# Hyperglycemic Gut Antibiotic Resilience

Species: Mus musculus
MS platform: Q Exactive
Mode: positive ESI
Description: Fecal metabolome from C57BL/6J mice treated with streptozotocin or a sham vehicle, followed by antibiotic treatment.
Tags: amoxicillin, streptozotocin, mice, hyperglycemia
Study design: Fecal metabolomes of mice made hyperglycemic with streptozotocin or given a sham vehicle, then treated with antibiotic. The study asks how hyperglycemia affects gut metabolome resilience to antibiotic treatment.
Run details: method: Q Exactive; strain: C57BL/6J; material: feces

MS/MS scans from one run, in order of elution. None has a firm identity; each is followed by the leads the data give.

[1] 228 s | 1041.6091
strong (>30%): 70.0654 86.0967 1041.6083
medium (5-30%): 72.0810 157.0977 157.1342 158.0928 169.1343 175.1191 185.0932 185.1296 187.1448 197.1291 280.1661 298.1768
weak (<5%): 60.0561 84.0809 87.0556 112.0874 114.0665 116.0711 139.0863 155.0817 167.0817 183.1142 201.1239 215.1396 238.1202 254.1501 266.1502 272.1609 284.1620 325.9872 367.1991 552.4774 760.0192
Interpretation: Best ion formula, uncertain: C45H81N14O14+.
Peak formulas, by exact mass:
70.0654 C4H8N+
72.0810 C4H10N+
86.0967 C5H12N+
112.0874 C5H10N3+
116.0711 C5H10NO2+
157.0977 C7H13N2O2+
157.1342 C8H17N2O+
158.0928 C6H12N3O2+
169.1343 C9H17N2O+
175.1191 C6H15N4O2+
185.0932 C8H13N2O3+
185.1296 C9H17N2O2+
187.1448 C9H19N2O2+
197.1291 C10H17N2O2+
266.1502 C13H20N3O3+
272.1609 C12H22N3O4+
280.1661 C14H22N3O3+
1041.6083 precursor

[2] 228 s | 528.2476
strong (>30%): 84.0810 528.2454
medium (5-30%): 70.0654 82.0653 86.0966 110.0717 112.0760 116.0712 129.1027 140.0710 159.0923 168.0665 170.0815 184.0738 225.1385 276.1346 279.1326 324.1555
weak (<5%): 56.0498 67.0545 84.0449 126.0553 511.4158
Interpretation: By mass alone: 168.0665 C8H10NO3+, 159.0923 C10H11N2+, 129.1027 C6H13N2O+, 116.0712 C5H10NO2+, 86.0966 C5H12N+, 84.0810 C5H10N+, 82.0653 C5H8N+, 70.0654 C4H8N+. No formula scored well. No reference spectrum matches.

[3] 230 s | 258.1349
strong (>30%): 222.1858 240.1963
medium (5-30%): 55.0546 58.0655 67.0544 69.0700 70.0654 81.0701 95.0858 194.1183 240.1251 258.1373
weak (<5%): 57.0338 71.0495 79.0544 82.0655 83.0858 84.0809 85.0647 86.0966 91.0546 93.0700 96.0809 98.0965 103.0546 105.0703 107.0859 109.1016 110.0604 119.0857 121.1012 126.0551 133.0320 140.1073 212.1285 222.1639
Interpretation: Best ion formula, uncertain: C12H20NO5+. Another ion of the same compound would help confirm this.

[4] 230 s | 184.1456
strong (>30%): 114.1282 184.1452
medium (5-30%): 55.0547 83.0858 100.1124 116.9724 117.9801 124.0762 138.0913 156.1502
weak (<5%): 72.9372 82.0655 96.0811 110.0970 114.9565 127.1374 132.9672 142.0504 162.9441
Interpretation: Ion C9H18N3O+, likely [M+H]+ of C9H17N3O; structure open.
Possible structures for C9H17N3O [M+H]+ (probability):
16% CCCCCC1C(=O)N=C(N)N1C (in silico)
84% something else
Peak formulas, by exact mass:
55.0547 C4H7+
83.0858 C6H11+
100.1124 C6H14N+ loss of C3H4N2O
114.1282 C7H16N+ loss of C2H2N2O
124.0762 C7H10NO+ loss of C2H8N2
138.0913 C8H12NO+ loss of CH6N2
156.1502 C8H18N3+ loss of CO
184.1452 precursor

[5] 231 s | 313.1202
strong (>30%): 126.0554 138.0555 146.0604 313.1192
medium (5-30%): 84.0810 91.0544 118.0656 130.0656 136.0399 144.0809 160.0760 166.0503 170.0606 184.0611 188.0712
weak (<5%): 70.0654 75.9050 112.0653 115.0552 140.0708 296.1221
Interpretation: Tentatively Calipyridone C, Cc1cc(O)cc(=O)n1C(Cc1c[nH]c2ccccc12)C(=O)O (C17H16N2O4, [M+H]+).
Possible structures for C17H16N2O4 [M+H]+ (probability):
53% Calipyridone C, Cc1cc(O)cc(=O)n1C(Cc1c[nH]c2ccccc12)C(=O)O
47% something else
Peak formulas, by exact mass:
84.0810 C5H10N+
91.0544 C7H7+
115.0552 C9H7+
118.0656 C8H8N+
126.0554 C6H8NO2+
130.0656 C9H8N+
136.0399 C7H6NO2+
138.0555 C7H8NO2+
144.0809 C10H10N+
146.0604 C9H8NO+
160.0760 C10H10NO+
166.0503 C8H8NO3+
170.0606 C11H8NO+
184.0611 C8H10NO4+
188.0712 C11H10NO2+
313.1192 precursor

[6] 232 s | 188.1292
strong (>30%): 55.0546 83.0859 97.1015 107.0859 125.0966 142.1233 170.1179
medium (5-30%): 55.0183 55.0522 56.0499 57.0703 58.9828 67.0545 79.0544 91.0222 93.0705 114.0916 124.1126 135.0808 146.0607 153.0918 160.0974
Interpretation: Tentatively 9-amino-9-oxononanoic acid, NC(=O)CCCCCCCC(=O)O (C9H17NO3, [M+H]+).
Possible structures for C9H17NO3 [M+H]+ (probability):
50% 9-amino-9-oxononanoic acid, NC(=O)CCCCCCCC(=O)O
7% 8-amino-7-oxononanoic acid, CC(N)C(=O)CCCCCC(=O)O
5% 8-amino-2-methyl-8-oxooctanoic acid, CC(CCCCCC(N)=O)C(=O)O
38% something else
Peak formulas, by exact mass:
55.0183 C3H3O+
55.0546 C4H7+
56.0499 C3H6N+
57.0703 C4H9+
67.0545 C5H7+
79.0544 C6H7+
83.0859 C6H11+
93.0705 C7H9+ loss of C2H9NO3
97.1015 C7H13+ loss of C2H5NO3
107.0859 C8H11+ loss of CH7NO3
114.0916 C6H12NO+ loss of C3H6O2
124.1126 C8H14N+ loss of CH2O2 + H2O
125.0966 C8H13O+ loss of CH5NO2
135.0808 C9H11O+ loss of 2 H2O + NH3
142.1233 C8H16NO+ loss of CH2O2
153.0918 C9H13O2+ loss of H2O + NH3
160.0974 C7H14NO3+ loss of C2H4
170.1179 C9H16NO2+ loss of H2O

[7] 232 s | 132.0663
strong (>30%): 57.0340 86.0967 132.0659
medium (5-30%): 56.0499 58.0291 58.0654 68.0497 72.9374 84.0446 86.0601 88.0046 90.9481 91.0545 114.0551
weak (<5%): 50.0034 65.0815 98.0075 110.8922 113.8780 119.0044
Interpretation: Ion formula C5H10NO3+; adduct and structure open.
Possible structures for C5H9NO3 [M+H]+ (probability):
7% [2-(hydroxymethyl)-4,5-dihydro-1,3-oxazol-4-yl]methanol, OCC1=NC(CO)CO1
5% 2-(hydroxymethyl)-3,4-dihydro-2H-pyrrole-3,4-diol, OCC1N=CC(O)C1O
88% something else
Peak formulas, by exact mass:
56.0499 C3H6N+ loss of C2H4O3
57.0340 C3H5O+ loss of C2H5NO2
58.0291 C2H4NO+ loss of C3H6O2
58.0654 C3H8N+ loss of C2H2O3
68.0497 C4H6N+ loss of CH2O2 + H2O
84.0446 C4H6NO+ loss of CH4O2
86.0601 C4H8NO+ loss of CH2O2
114.0551 C5H8NO2+ loss of H2O
132.0659 precursor

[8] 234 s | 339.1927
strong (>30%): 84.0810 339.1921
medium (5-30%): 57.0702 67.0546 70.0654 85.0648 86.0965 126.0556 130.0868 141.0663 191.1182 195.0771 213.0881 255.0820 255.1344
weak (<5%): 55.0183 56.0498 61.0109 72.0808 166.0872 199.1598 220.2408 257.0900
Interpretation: By mass alone: 141.0663 C6H9N2O2+, 130.0868 C6H12NO2+, 126.0556 C6H8NO2+, 86.0965 C5H12N+, 84.0810 C5H10N+, 72.0808 C4H10N+, 70.0654 C4H8N+, 67.0546 C5H7+, 57.0702 C4H9+, 56.0498 C3H6N+, 55.0183 C3H3O+. Candidate ion formulas, none certain: C17H27N2O5+ (81% of fragment height). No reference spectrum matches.

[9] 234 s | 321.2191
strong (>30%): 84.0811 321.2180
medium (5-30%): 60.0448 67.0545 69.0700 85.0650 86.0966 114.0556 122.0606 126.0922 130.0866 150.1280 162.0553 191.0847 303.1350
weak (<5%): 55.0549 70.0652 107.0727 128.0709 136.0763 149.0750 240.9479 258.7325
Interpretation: By mass alone: 150.1280 C10H16N+, 136.0763 C8H10NO+, 126.0922 C7H12NO+, 122.0606 C7H8NO+, 114.0556 C5H8NO2+, 86.0966 C5H12N+, 84.0811 C5H10N+, 70.0652 C4H8N+, 69.0700 C5H9+, 67.0545 C5H7+, 60.0448 C2H6NO+, 55.0549 C4H7+. No formula scored well. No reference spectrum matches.

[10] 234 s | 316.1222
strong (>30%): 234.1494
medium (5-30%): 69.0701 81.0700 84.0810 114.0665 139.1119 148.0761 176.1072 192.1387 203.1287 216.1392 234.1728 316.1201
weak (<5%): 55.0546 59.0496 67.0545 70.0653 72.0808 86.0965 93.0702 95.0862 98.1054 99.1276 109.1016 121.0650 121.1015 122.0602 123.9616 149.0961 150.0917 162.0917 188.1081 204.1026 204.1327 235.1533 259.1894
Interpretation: By mass alone: 84.0810 C5H10N+, 81.0700 C6H9+, 69.0701 C5H9+. Candidate ion formulas, none certain: C14H22NO5S+ (84% of fragment height). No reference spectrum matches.

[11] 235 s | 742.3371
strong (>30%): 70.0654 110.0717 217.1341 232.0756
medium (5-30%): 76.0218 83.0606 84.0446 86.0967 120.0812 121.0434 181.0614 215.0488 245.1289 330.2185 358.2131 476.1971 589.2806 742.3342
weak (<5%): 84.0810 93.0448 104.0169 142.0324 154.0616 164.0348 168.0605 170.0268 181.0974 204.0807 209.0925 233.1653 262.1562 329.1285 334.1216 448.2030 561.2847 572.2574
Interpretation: By mass alone: 120.0812 C8H10N+, 86.0967 C5H12N+, 84.0446 C4H6NO+, 83.0606 C4H7N2+, 70.0654 C4H8N+. No formula scored well. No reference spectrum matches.

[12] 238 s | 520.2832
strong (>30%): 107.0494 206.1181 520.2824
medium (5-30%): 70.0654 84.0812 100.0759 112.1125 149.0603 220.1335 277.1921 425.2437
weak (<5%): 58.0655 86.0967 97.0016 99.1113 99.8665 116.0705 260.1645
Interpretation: By mass alone: 112.1125 C7H14N+, 84.0812 C5H10N+, 70.0654 C4H8N+. No formula scored well. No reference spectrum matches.

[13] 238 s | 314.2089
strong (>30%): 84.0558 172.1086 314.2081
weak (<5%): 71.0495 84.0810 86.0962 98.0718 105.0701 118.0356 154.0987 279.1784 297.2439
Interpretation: Ion C15H28N3O4+, likely [M+H]+ of C15H27N3O4; structure open.
Possible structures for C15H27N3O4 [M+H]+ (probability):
45% CC(C)=CCCC(C(=O)O)C1CN(CC(O)CCO)C(=N)N1
3% CC(C)CC1CC(C(=O)O)C2CN(CC(O)CCO)C(=N)N12 (in silico)
52% something else
Peak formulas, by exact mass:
71.0495 C4H7O+
84.0558 C3H6N3+
84.0810 C5H10N+
86.0962 C5H12N+
154.0987 C7H12N3O+
172.1086 C7H14N3O2+
314.2081 precursor

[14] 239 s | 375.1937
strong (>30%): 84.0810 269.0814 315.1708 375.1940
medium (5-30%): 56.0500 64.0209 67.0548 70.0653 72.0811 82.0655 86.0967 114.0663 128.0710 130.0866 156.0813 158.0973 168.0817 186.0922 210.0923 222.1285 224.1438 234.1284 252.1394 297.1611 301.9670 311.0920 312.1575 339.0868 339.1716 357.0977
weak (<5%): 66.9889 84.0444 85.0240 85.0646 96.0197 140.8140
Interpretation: Ion C20H27N2O5+, likely [M+H]+ of C20H26N2O5; structure open. A better scan would help confirm this.
Peak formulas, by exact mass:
56.0500 C3H6N+
67.0548 C5H7+
70.0653 C4H8N+
72.0811 C4H10N+
82.0655 C5H8N+
84.0444 C4H6NO+
84.0810 C5H10N+
85.0646 C5H9O+
86.0967 C5H12N+
128.0710 C6H10NO2+
130.0866 C6H12NO2+
156.0813 C11H10N+
158.0973 C11H12N+
168.0817 C12H10N+
186.0922 C12H12NO+
210.0923 C14H12NO+
222.1285 C16H16N+
224.1438 C16H18N+
234.1284 C17H16N+
252.1394 C17H18NO+
297.1611 C18H21N2O2+ loss of C2H6O3
315.1708 C18H23N2O3+ loss of C2H4O2
339.1716 C20H23N2O3+ loss of 2 H2O
375.1940 precursor

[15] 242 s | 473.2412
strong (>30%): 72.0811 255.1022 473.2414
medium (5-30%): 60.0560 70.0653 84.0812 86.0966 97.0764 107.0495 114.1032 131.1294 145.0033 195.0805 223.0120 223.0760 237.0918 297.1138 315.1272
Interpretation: Ion C24H33N4O6+, likely [M+H]+ of C24H32N4O6; structure open. A better scan would help confirm this.
Peak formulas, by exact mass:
70.0653 C4H8N+
72.0811 C4H10N+
84.0812 C5H10N+
86.0966 C5H12N+
97.0764 C5H9N2+
107.0495 C7H7O+
114.1032 C5H12N3+
131.1294 C5H15N4+
195.0805 C14H11O+
223.0120 C9H5NO6+•
223.0760 C15H11O2+
237.0918 C16H13O2+
255.1022 C16H15O3+
297.1138 C18H17O4+
315.1272 C21H17NO2+•
473.2414 precursor

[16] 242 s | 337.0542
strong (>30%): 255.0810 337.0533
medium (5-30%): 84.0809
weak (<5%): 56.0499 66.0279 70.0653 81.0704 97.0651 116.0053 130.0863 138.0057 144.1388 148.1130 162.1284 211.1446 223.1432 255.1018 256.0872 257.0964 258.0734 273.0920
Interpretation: By mass alone: 84.0809 C5H10N+. No formula scored well. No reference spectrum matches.
